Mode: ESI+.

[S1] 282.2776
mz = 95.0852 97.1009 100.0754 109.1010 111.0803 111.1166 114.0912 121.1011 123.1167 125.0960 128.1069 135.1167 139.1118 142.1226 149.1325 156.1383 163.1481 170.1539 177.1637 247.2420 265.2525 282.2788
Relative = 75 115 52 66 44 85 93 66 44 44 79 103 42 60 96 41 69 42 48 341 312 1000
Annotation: A weak lead: FA 18:1 amide, C18H35NO, [M+H]+. Retention 15.3 min.
Assigned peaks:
- 282.2788 C18H36NO+ precursor
- 265.2525 C18H33O+ loss of NH3
- 247.2420 C18H31+ loss of H2O + NH3
- 170.1539 C10H20NO+
- 156.1383 C9H18NO+
- 149.1325 C11H17+
- 142.1226 C8H16NO+
- 139.1118 C9H15O+
- 135.1167 C10H15+
- 128.1069 C7H14NO+
- 125.0960 C8H13O+
- 123.1167 C9H15+
- 121.1011 C9H13+
- 114.0912 C6H12NO+
- 111.1166 C8H15+
- 111.0803 C7H11O+
- 109.1010 C8H13+
- 100.0754 C5H10NO+
- 97.1009 C7H13+
- 95.0852 C7H11+

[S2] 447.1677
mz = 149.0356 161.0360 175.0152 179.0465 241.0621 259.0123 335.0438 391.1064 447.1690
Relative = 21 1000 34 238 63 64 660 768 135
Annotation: Mass differences fit C4H8 to 391.1064. Ranked ion formulas (unconfirmed): C20H33O7P2+ (score 0.36, explains 100%). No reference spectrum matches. Retention 15.4 min.

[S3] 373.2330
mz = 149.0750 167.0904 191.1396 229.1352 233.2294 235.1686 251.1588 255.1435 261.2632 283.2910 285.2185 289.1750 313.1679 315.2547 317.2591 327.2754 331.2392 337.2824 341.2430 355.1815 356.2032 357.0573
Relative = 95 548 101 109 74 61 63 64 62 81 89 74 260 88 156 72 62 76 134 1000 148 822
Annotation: Tentative composition C21H34NaO4+. This scan alone may not settle the call. Much of the strong signal is not assigned to this ion. Retention 15.5 min.

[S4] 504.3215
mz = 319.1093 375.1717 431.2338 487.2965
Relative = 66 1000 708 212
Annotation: Tentative composition C29H47NO4P+. Retention 15.5 min.
Ranked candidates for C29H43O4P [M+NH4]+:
- CC(C)(C)c1cc2c(c(C(C)(C)C)c1)OP(=O)(O)Oc1c(cc(C(C)(C)C)cc1C(C)(C)C)C2: 47%
- other: 53%
Assigned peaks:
- 487.2965 C29H44O4P+ loss of NH3
- 431.2338 C25H36O4P+ loss of C4H11N
- 375.1717 C21H28O4P+
- 319.1093 C17H20O4P+

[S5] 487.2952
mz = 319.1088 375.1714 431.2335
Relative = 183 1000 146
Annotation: Tentatively CC(C)(C)c1cc2c(c(C(C)(C)C)c1)OP(=O)(O)Oc1c(cc(C(C)(C)C)cc1C(C)(C)C)C2 (C29H43O4P, [M+H]+). Likely class: Organic phosphoric acids and derivatives. Retention 15.5 min.
Ranked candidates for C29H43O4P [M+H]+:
- CC(C)(C)c1cc2c(c(C(C)(C)C)c1)OP(=O)(O)Oc1c(cc(C(C)(C)C)cc1C(C)(C)C)C2: 54%
- CC(C)(C)c1ccc2c(C(C)(C)C)c1Cc1c(C(C)(C)C)ccc(c1C(C)(C)C)OP(=O)(O)O2: 4%
- COP1(=O)Oc2c(cc(C(C)(C)C)cc2C(C)(C)C)-c2cc(C(C)(C)C)cc(C(C)(C)C)c2O1: 4%
- CC(C)(C)c1cc2c(c(C(C)(C)C)c1)Cc1c(cc(C(C)(C)C)cc1C(C)(C)C)OP(=O)(O)O2: 4%
- other: 34%
Assigned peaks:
- 431.2335 C25H36O4P+ loss of C4H8
- 375.1714 C21H28O4P+
- 319.1088 C17H20O4P+

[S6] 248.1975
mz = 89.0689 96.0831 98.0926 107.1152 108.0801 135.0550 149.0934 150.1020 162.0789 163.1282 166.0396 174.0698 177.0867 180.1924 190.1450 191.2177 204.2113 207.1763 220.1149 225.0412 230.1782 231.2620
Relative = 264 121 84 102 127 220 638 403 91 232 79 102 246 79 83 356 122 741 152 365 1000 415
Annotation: Tentative composition C14H27NNaO+. Another ion of the same compound would help confirm this. Much of the strong signal is not assigned to this ion. Retention 15.5 min.

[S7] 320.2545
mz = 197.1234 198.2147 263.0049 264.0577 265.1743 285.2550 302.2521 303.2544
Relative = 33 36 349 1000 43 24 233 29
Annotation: Ion formula C18H35NNaO2+; adduct and structure open. Another ion of the same compound would help confirm this. Much of the strong signal is not assigned to this ion. Retention 15.6 min.

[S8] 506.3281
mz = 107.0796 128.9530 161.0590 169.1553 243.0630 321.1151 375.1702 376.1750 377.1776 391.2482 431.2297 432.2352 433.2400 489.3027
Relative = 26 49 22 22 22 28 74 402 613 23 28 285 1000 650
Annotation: Mass differences fit NH3 to 489.3027. No formula scored well. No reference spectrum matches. Retention 15.7 min.

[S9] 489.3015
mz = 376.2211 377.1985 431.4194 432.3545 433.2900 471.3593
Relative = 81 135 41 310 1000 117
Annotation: Tentative composition C29H44O4P+. The selected precursor is its M+2 isotope peak. Retention 15.8 min.

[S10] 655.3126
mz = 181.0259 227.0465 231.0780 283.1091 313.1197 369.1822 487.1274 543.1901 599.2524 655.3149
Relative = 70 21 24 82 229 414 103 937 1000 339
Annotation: Mass differences fit C4H8 to 599.2524. Ranked ion formulas (unconfirmed): C33H53O9P2+ (score 0.25, explains 100%); C40H44N2NaO5+ (score 0.21, explains 100%). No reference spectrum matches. Retention 15.9 min.

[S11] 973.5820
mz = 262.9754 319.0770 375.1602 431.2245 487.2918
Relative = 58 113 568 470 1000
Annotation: Tentative composition C58H87O8P2+. This scan alone may not settle the call. Retention 16.0 min.

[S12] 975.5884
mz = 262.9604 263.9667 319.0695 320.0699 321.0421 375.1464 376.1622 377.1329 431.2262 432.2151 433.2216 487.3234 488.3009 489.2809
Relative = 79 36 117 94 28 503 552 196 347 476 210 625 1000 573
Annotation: Tentative composition C58H87O8P2+. The selected precursor is its M+2 isotope peak. Retention 16.1 min.

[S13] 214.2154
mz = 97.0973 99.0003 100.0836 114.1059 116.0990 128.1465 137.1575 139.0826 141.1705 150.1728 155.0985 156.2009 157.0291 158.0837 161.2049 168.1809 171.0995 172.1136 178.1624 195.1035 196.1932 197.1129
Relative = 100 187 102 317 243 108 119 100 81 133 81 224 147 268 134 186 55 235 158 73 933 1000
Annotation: Tentative composition C13H28NO+. Much of the strong signal is not assigned to this ion. Retention 16.1 min.

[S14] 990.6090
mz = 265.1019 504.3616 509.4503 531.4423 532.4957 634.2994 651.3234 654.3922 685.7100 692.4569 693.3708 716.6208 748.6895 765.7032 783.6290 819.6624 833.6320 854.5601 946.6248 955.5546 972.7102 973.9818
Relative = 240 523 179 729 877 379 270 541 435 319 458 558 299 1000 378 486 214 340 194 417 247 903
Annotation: Tentative composition C58H90NO8P2+. Another ion of the same compound would help confirm this. Retention 16.1 min.

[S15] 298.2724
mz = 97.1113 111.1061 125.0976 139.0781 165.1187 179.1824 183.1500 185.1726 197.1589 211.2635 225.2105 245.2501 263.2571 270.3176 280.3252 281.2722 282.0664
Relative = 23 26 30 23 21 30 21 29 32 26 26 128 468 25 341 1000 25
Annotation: Ion formula C18H36NO2+; adduct and structure open. This scan alone may not settle the call. Retention 16.2 min.

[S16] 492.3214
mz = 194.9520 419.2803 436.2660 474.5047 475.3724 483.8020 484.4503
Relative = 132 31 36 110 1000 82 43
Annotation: Tentative composition C28H47NO4P+. Another ion of the same compound would help confirm this. Much of the strong signal is not assigned to this ion. Retention 16.4 min.

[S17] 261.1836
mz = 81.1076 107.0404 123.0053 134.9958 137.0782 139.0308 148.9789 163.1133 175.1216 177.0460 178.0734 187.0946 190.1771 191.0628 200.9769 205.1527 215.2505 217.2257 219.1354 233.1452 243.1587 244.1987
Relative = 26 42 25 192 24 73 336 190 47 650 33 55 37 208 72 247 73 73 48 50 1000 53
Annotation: Ion formula C17H25O2+; adduct and structure open. This scan alone may not settle the call. Much of the strong signal is not assigned to this ion. Retention 16.4 min.

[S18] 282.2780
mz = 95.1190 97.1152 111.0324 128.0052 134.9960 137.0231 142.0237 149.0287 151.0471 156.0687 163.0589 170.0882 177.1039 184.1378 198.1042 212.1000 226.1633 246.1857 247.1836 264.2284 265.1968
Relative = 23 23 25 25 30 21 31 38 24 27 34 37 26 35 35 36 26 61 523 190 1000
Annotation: Ion formula C18H36NO+; adduct and structure open. This scan alone may not settle the call. Much of the strong signal is not assigned to this ion. Retention 16.5 min.

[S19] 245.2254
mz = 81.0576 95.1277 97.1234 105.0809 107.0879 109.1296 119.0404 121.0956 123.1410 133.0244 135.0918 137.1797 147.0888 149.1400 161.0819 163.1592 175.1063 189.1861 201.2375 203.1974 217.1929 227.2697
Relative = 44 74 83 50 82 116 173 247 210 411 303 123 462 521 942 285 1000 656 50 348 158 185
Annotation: Ion formula C18H29+; adduct and structure open. This scan alone may not settle the call. Much of the strong signal is not assigned to this ion. Retention 16.5 min.

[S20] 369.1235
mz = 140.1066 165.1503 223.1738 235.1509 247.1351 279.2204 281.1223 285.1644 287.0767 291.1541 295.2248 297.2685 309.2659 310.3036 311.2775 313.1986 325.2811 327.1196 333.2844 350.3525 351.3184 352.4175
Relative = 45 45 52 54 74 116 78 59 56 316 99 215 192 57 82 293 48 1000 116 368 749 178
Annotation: Tentative composition C21H22O4P+. This scan alone may not settle the call. Retention 16.5 min.

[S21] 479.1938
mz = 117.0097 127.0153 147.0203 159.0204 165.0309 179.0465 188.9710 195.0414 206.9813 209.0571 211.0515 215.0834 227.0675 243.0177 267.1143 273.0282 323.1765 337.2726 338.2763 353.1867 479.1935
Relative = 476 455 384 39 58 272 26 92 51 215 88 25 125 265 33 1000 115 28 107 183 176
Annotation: Likely formula C21H36O8P2 ([M+H]+, ion C21H37O8P2+). Retention 16.5 min.
Ranked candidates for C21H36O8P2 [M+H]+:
- COP(=O)(OC)OCC1(CO)COP(Oc2ccc(C(C)(C)C)cc2C(C)(C)C)OC1 (in silico): 13%
- other: 87%
Assigned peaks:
- 479.1935 C21H37O8P2+ precursor
- 353.1867 C19H30O4P+
- 323.1765 C18H28O3P+
- 273.0282 C7H15O7P2+
- 243.0177 C6H13O6P2+
- 211.0515 C10H12O3P+
- 209.0571 C7H14O5P+
- 206.9813 C2H9O7P2+
- 195.0414 C6H12O5P+
- 179.0465 C6H12O4P+
- 165.0309 C5H10O4P+
- 147.0203 C5H8O3P+
- 127.0153 C2H8O4P+

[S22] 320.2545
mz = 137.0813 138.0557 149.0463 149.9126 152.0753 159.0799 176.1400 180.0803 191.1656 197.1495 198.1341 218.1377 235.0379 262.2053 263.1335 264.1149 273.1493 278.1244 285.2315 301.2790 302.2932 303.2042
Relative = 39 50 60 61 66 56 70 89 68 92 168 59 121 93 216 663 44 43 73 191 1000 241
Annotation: Ion formula C18H35NNaO2+; adduct and structure open. Another ion of the same compound would help confirm this. Retention 16.6 min.

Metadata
Source: Homo sapiens
Instrument: LTQ Orbitrap Velos
Material: Calu-3 2B4 cells
Treatment: icMERS-CoV infection
Time: 12 hours
Method: lipidomics, positive mode
Data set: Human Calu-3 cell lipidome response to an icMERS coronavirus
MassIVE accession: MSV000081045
